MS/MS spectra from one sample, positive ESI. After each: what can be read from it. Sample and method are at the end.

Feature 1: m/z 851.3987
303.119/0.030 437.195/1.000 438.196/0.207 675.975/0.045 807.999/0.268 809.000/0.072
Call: Best ion formula, uncertain: C48H60NaO12+. It comes off at 443 s.

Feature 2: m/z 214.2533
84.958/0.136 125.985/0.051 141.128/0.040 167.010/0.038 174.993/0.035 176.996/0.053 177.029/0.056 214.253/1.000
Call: Ion formula C14H32N+; adduct and structure open. It comes off at 448 s.

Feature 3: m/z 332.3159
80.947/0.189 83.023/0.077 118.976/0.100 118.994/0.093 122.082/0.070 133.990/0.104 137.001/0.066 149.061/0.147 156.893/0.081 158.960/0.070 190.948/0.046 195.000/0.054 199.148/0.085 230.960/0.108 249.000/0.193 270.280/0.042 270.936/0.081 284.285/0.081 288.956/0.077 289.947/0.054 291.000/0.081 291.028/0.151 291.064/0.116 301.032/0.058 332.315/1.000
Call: Best ion formula, uncertain: C19H42NO3+. This scan alone may not settle the call. It comes off at 456 s.

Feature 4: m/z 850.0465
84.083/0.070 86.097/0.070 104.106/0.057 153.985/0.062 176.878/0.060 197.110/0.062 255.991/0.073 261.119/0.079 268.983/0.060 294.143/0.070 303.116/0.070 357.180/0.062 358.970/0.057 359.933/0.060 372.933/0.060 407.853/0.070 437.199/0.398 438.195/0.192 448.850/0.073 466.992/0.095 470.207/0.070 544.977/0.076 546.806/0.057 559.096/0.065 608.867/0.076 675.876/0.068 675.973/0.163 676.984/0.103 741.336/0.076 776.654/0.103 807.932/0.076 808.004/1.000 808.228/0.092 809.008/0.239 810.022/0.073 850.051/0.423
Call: Mass differences fit C3H6 to 808.004. It comes off at 458 s.

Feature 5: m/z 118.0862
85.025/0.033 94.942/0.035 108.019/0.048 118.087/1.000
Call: Best ion formula, uncertain: C5H12NO2+. It comes off at 459 s.

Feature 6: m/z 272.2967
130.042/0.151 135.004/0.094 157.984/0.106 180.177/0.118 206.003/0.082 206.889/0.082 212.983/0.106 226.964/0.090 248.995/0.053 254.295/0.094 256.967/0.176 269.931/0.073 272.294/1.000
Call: Best ion formula, uncertain: C17H38NO+. This scan alone may not settle the call. It comes off at 461 s.

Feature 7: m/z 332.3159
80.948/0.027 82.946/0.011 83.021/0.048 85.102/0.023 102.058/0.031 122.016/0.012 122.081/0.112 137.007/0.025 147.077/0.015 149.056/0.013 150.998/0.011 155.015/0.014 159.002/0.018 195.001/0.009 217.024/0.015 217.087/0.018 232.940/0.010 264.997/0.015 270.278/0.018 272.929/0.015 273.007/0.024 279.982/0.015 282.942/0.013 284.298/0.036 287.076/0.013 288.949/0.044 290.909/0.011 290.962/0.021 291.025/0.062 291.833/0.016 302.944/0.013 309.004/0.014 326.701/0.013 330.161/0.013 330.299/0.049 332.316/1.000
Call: Best ion formula, uncertain: C19H42NO3+. It comes off at 463 s.

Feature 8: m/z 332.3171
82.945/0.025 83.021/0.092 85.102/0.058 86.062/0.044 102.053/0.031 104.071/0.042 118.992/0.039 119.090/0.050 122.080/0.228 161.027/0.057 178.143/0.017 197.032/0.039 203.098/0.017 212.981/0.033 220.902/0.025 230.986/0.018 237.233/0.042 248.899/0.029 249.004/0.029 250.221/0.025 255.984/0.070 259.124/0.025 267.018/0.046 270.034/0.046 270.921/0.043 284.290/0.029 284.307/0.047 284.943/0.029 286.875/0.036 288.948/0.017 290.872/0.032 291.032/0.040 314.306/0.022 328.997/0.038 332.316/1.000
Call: Ion formula C19H42NO3+; adduct and structure open. This scan alone may not settle the call. It comes off at 465 s.

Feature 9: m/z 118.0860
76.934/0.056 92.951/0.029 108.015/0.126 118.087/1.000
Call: Best ion formula, uncertain: C5H12NO2+. This scan alone may not settle the call. It comes off at 466 s.

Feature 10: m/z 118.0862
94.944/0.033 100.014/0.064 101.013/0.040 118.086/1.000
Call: Best ion formula, uncertain: C5H12NO2+. It comes off at 467 s.

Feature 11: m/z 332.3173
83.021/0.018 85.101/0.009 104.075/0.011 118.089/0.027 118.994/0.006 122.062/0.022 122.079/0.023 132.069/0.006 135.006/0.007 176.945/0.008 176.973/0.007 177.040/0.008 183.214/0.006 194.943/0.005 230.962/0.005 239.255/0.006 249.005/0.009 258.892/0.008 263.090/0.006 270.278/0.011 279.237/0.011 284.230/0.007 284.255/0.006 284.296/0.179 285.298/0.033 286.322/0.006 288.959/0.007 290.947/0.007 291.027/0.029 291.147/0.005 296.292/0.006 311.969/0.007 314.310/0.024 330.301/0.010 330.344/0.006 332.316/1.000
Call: Best ion formula, uncertain: C19H42NO3+. It comes off at 472 s.
Peak assignments: 332.316: precursor; 284.296: C18H38NO+; 270.278: C17H36NO+; 85.101: C6H13+

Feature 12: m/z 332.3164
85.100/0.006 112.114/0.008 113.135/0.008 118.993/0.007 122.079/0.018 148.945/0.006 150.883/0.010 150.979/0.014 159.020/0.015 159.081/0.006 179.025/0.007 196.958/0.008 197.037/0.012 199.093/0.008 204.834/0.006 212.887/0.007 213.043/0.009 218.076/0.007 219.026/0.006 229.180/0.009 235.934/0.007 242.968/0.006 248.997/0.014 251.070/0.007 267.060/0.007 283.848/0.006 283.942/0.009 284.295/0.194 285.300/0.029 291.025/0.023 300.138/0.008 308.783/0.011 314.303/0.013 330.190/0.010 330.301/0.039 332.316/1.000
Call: Best ion formula, uncertain: C19H42NO3+. It comes off at 473 s.
Peak assignments: 332.316: precursor; 284.295: C18H38NO+

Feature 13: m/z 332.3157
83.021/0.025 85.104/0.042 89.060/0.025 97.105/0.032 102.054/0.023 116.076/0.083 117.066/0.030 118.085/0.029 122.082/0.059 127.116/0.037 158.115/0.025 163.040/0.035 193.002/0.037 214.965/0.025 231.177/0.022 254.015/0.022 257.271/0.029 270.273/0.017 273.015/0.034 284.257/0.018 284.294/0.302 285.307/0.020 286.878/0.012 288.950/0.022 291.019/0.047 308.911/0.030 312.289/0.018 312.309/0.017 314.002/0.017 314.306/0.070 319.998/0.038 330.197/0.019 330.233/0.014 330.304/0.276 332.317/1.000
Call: Best ion formula, uncertain: C19H42NO3+. It comes off at 474 s.

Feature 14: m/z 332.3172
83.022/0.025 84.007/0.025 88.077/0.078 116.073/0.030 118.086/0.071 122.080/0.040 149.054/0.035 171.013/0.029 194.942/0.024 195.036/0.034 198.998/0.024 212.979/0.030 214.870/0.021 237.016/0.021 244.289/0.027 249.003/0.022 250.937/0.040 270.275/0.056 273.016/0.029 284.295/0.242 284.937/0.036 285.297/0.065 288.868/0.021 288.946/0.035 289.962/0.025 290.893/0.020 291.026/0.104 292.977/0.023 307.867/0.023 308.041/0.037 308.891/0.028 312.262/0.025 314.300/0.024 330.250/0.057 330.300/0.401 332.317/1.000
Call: Best ion formula, uncertain: C19H42NO3+. It comes off at 475 s.

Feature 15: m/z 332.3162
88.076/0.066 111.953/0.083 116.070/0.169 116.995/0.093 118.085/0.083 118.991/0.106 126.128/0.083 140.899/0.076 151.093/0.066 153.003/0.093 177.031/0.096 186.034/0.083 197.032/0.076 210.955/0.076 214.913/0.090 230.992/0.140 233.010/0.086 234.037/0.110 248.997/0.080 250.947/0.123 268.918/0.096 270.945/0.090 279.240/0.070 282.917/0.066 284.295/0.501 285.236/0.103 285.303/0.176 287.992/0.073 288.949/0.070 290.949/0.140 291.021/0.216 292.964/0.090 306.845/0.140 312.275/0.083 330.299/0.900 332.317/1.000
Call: Best ion formula, uncertain: C19H42NO3+. It comes off at 476 s.

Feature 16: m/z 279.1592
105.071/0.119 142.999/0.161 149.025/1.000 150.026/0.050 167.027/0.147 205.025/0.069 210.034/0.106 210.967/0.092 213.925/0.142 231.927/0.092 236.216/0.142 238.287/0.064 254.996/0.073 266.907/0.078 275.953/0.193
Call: Ion C16H23O4+, likely [M+H]+ of C16H22O4; structure open. Much of the strong signal is not assigned to this ion. It comes off at 521 s.

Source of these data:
Sample origin: Mus musculus
MS platform: Bruker impact HD (Q-TOF)
Preparation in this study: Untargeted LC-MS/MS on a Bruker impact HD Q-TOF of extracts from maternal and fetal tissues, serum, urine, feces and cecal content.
Sample: time: embryonic day 17.5; material: urine
Data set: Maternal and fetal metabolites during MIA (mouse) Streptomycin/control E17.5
Keywords: microbiome, fetomaternal, pregnancy, antibiotics
